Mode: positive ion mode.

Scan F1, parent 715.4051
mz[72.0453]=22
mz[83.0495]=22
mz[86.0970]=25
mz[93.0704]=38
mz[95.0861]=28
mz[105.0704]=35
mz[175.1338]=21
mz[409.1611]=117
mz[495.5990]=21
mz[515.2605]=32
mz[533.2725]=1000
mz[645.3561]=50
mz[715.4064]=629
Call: Tentative composition C38H60NaO11+. This scan alone may not settle the call. Observed at 10.8 min.

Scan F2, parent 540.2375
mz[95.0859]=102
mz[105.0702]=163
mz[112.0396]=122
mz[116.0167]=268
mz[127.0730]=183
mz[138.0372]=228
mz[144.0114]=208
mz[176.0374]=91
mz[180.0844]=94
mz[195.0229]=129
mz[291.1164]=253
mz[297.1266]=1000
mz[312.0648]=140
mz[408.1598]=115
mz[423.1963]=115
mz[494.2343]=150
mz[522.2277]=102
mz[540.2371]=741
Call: Ion C25H38N3O8S+, likely [M+H]+ of C25H37N3O8S; structure open. Likely class: Carboxylic acids and derivatives. Observed at 10.8 min.

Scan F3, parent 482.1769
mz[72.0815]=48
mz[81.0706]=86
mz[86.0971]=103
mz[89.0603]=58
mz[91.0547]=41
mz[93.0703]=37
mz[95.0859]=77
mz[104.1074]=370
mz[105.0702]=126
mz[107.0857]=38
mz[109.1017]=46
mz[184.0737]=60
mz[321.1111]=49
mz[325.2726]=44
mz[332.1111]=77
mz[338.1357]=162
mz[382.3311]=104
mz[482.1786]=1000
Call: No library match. Candidate ion formulas, none certain: C21H28N3O10+, score 0.22. Fragments with one fitting formula: 105.0702 C8H9+, 104.1074 C5H14NO+, 86.0971 C5H12N+. Commonly read as 104.1074 (choline), though other structures fit. Observed at 10.9 min.

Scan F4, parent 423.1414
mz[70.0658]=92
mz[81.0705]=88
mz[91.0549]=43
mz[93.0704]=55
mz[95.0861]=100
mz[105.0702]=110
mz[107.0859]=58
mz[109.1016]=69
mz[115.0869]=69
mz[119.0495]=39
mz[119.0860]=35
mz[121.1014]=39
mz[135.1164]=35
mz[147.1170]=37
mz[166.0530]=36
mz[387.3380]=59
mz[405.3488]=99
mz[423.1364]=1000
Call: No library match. No formula scored well. Fragments with one fitting formula: 105.0702 C8H9+, 95.0861 C7H11+, 70.0658 C4H8N+. Commonly read as 70.0658 (proline immonium), though other structures fit. Observed at 11.0 min.

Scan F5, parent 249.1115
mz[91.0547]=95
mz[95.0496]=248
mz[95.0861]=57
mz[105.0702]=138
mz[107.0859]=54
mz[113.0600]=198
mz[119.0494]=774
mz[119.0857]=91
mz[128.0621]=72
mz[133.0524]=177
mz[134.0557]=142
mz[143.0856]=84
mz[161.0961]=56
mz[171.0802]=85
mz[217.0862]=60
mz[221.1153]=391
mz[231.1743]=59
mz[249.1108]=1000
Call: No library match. No formula scored well. Fragments with one fitting formula: 113.0600 C6H9O2+, 105.0702 C8H9+, 95.0496 C6H7O+. Observed at 11.0 min.

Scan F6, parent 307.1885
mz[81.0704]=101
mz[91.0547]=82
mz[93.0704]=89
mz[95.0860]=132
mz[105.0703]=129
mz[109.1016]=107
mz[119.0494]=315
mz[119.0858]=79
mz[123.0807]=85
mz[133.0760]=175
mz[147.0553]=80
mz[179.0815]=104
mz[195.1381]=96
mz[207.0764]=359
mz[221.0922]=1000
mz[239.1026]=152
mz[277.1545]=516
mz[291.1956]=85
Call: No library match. No formula scored well. Fragments with one fitting formula: 133.0760 C8H9N2+, 105.0703 C8H9+, 95.0860 C7H11+. Observed at 11.0 min.

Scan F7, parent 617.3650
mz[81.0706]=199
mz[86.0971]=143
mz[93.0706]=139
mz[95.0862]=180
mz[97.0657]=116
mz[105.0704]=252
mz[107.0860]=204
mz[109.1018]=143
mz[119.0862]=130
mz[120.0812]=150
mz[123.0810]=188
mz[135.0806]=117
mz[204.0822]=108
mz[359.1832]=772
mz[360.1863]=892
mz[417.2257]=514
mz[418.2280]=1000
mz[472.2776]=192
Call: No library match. Candidate ion formulas, none certain: C30H53N2O11+, score 0.21. Fragments with one fitting formula: 107.0860 C8H11+, 105.0704 C8H9+, 81.0706 C6H9+. Observed at 11.1 min.

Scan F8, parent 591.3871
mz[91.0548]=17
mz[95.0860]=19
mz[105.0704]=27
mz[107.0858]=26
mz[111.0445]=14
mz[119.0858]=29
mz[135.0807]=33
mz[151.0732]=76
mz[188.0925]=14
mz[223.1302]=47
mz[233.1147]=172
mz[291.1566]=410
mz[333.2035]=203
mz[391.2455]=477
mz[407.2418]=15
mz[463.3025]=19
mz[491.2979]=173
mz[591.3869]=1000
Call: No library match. Candidate ion formulas, none certain: C32H56NaO8+, score 0.21. Fragments with one fitting formula: 135.0807 C9H11O+, 119.0858 C9H11+, 105.0704 C8H9+. Observed at 11.2 min.

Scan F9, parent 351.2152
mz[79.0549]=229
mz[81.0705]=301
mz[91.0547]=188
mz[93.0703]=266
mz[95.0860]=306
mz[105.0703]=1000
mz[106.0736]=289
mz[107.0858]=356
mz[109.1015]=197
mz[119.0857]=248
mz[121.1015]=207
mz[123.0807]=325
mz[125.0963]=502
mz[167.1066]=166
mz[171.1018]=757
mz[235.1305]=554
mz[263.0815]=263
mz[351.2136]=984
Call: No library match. No formula scored well. Fragments with one fitting formula: 171.1018 C9H15O3+, 125.0963 C8H13O+, 105.0703 C8H9+. Observed at 11.2 min.

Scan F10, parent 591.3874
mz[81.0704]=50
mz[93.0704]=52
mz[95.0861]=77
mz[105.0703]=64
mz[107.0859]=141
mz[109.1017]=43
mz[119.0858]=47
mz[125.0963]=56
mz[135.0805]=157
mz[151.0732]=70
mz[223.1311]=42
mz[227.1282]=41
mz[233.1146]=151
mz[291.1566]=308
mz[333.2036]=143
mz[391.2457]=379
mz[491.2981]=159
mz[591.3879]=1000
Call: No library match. Candidate ion formulas, none certain: C32H56NaO8+, score 0.33. Fragments with one fitting formula: 135.0805 C9H11O+, 107.0859 C8H11+, 95.0861 C7H11+. Observed at 11.2 min.

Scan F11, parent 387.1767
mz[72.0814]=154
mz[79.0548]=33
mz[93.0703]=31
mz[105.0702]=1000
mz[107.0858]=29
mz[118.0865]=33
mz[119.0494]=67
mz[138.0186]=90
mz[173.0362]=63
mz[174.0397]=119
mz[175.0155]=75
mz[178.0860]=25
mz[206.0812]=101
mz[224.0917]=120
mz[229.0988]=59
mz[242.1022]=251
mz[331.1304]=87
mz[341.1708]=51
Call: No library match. Candidate ion formulas, none certain: C17H27N2O8+, score 0.82. If right, neutral C17H26N2O8, [M+H]+. Fragments with one fitting formula: 105.0702 C8H9+, 72.0814 C4H10N+. Observed at 11.3 min.

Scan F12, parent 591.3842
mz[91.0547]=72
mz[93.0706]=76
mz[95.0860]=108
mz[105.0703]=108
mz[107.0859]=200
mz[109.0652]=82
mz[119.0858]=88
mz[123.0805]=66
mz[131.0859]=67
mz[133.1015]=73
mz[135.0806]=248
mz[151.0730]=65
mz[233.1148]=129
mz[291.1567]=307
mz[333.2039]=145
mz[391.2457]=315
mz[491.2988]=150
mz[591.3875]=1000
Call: Ion C32H56NaO8+, likely [M+Na]+ of C32H56O8; structure open. This scan alone may not settle the call. Observed at 11.3 min.

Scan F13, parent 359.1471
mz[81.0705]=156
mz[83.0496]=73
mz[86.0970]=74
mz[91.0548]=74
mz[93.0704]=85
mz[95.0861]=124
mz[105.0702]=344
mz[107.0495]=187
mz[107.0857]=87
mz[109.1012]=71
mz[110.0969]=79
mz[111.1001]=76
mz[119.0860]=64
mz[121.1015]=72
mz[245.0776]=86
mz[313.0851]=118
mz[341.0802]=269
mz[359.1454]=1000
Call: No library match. No formula scored well. Fragments with one fitting formula: 107.0495 C7H7O+, 105.0702 C8H9+, 81.0705 C6H9+. Observed at 11.5 min.

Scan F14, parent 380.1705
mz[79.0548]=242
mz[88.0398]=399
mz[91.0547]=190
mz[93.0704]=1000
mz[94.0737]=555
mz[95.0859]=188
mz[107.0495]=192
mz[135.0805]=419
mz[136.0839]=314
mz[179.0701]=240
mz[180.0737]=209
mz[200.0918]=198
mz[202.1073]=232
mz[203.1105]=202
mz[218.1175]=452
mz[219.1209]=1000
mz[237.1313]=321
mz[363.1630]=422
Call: Tentative composition C19H26NO7+. Observed at 11.5 min.

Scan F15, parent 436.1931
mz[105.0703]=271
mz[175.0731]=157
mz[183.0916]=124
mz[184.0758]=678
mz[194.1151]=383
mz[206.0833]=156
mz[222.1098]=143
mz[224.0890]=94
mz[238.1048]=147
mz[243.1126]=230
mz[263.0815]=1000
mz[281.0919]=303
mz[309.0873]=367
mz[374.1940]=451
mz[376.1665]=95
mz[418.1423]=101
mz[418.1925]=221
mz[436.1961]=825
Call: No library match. No formula scored well. Fragments with one fitting formula: 105.0703 C8H9+. Observed at 11.6 min.

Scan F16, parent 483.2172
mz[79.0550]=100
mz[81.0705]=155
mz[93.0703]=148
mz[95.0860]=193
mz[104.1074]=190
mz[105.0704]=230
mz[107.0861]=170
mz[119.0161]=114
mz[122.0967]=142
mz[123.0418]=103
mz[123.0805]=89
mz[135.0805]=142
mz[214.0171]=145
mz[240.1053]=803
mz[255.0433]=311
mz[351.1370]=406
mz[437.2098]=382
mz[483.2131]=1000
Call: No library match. Candidate ion formulas, none certain: C23H35N2O7S+, score 0.32. Fragments with one fitting formula: 105.0704 C8H9+, 104.1074 C5H14NO+, 95.0860 C7H11+. Commonly read as 104.1074 (choline), though other structures fit. Observed at 11.6 min.

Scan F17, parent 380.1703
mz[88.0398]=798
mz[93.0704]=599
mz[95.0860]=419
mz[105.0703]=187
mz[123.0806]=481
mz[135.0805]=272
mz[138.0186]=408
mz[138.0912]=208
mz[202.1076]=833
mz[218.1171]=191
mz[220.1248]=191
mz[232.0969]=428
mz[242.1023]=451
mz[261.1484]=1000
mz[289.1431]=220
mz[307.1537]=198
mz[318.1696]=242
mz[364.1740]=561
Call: Ion C19H26NO7+, likely [M+H]+ of C19H25NO7; structure open. Observed at 11.6 min.

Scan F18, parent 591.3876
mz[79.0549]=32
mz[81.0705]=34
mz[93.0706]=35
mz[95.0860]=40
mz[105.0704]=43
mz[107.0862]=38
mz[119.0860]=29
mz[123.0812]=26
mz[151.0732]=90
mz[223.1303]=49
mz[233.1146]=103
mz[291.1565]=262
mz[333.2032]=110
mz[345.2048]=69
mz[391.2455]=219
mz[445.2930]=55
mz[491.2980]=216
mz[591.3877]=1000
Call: Ion C32H56NaO8+, likely [M+Na]+ of C32H56O8; structure open. This scan alone may not settle the call. Observed at 11.6 min.

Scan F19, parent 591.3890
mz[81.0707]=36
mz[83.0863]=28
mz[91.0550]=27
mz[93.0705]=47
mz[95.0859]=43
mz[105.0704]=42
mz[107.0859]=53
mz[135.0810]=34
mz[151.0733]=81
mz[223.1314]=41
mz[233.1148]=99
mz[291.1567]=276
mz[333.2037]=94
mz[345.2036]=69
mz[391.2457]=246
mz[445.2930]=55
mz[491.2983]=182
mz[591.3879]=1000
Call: Ion C32H56NaO8+, likely [M+Na]+ of C32H56O8; structure open. This scan alone may not settle the call. Observed at 11.7 min.

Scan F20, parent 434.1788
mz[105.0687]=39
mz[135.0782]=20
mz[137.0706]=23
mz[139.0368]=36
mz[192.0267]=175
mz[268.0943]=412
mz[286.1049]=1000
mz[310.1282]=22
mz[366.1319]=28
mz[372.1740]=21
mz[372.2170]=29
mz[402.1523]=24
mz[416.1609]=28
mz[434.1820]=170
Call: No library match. Candidate ion formulas, none certain: C20H29NNaO8+, score 0.22. Observed at 11.7 min.

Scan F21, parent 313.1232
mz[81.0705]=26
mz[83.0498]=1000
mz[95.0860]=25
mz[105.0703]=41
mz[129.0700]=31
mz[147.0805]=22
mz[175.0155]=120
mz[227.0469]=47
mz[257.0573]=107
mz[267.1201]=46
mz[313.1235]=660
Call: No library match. Candidate ion formulas, none certain: C10H21N2O9+, score 0.33; C22H17O2+, score 0.24. Fragments with one fitting formula: 83.0498 C5H7O+. Observed at 11.7 min.

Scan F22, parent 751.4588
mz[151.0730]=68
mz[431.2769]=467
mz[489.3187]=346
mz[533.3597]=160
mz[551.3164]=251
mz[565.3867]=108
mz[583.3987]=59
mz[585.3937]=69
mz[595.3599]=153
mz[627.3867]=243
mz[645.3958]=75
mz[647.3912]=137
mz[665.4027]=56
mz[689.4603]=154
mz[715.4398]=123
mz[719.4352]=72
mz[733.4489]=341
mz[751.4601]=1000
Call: Tentative composition C39H68NaO12+. Observed at 11.8 min.
Candidates for C39H68O12 [M+Na]+, with the chance of each: CCC1(C2OC(C3OC(CO)(OCCOC)C(C)CC3C)CC2C)CCC(C2(C)CCC3(CC(O)C(C)C(C(C)C(OC)C(C)C(=O)O)O3)O2)O1, p=0.10; something else, p=0.90

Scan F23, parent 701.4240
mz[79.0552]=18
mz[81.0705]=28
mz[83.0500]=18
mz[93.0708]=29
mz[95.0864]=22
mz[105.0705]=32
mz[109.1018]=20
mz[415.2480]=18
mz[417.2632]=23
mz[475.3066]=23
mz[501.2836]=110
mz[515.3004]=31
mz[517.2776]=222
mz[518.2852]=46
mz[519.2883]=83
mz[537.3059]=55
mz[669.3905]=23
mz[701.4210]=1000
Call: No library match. No formula scored well. Fragments with one fitting formula: 105.0705 C8H9+, 95.0864 C7H11+, 81.0705 C6H9+. Observed at 11.9 min.

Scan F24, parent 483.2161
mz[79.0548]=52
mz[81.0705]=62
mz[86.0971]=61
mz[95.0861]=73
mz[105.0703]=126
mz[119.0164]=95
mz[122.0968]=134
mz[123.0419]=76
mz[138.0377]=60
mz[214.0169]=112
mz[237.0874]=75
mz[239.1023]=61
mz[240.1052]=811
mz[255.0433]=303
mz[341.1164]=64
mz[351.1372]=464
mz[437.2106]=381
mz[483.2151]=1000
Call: Ion C23H35N2O7S+, likely [M+H]+ of C23H34N2O7S; structure open. Observed at 11.9 min.

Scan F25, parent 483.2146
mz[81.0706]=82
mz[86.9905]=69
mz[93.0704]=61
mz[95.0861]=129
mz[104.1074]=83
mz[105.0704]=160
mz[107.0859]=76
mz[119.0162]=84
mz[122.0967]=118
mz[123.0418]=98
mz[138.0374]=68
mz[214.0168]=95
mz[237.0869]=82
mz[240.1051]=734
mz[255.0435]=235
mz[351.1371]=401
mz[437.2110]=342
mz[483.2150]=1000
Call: Ion C23H35N2O7S+, likely [M+H]+ of C23H34N2O7S; structure open. Observed at 12.0 min.

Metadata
Organism listed for the study: Streptomyces
Instrument: Q Exactive
Study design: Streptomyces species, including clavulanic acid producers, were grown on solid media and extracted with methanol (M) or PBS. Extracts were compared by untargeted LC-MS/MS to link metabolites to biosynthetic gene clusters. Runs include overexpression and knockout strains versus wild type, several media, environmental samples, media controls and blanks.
This injection: extract: methanol
Project: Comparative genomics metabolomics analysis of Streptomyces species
